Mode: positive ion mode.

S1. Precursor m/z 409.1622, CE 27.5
intense [50-100%] | 247.0603 [C13H11O5+], 409.1606 [C22H26NaO6+ precursor]
faint [0-15%] | 55.0188 [C3H3O+], 69.0341, 79.0548, 81.0338, 81.0702, 85.0287 [C4H5O2+], 95.0861, 97.0287, 105.0700, 125.0236 [C6H5O3+], 151.0748, 153.0176 [C7H5O4+], 203.0518, 248.0628
Tentative composition C22H26NaO6+. Estimated probability 0.51.

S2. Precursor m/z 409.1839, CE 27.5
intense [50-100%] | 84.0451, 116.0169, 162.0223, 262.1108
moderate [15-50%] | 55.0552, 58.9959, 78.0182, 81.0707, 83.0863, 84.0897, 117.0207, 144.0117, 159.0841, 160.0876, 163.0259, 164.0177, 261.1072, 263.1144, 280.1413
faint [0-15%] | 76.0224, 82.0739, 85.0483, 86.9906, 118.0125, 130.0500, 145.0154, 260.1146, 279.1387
Losses from the precursor: C5H7NO3 to 280.1413. Small ions: 130.0500 C5H8NO3+, 84.0451 C4H6NO+, 83.0863 C6H11+, 81.0707 C6H9+.

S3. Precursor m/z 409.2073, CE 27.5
intense [50-100%] | 85.0291 [C4H5O2+], 247.0604
moderate [15-50%] | 71.0500 [C4H7O+], 129.0549 [C6H9O3+], 147.0651 [C6H11O4+]
faint [0-15%] | 55.0187 [C3H3O+], 55.0550, 57.0344 [C3H5O+], 61.0292 [C2H5O2+], 69.0343 [C4H5O+], 73.0291, 75.0448 [C3H7O2+], 81.0704, 83.0500 [C5H7O+], 86.0970, 95.0495 [C6H7O+], 95.0861, 97.0291 [C5H5O2+], 109.1015, 111.0443, 111.0806, 121.0286, 125.0234 [C6H5O3+], 127.0391 [C6H7O3+], 145.0498 [C6H9O4+], 153.0185 [C7H5O4+], 159.0918, 229.0499
Tentative composition C18H33O10+. Estimated probability 0.59.

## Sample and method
Study organism: Pleuropterus multiflorus
Instrument: Q Exactive
Title: Reference metabolome of Pleuropterus multiflorus, several tissues, redundant spectra removed
